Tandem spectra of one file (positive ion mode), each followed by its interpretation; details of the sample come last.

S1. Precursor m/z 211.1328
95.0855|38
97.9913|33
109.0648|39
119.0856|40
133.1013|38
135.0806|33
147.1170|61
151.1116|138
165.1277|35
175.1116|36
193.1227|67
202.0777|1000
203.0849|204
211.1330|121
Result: Likely formula C12H18O3 ([M+H]+, ion C12H19O3+). Some main peaks are unassigned, so the spectrum may be mixed. tR 1002 s.

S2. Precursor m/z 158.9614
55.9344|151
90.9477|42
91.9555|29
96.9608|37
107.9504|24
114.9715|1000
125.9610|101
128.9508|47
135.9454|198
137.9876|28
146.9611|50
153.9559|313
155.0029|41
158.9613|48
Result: Likely inorganic or metal-containing ion. Estimated probability 0.80. tR 1002 s.

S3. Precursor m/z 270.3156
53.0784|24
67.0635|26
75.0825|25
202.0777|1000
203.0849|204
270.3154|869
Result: Tentative composition C18H40N+. This scan alone may not settle the call. Some main peaks are unassigned, so the spectrum may be mixed. tR 1002 s.

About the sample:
MS platform: Orbitrap Exploris 480
Method: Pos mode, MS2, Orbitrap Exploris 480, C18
Run type: blank
Project: DOM Interlab Ring Trial LCMS - Lab 26
Tags: LCMS, DOM, Algal, Interlab
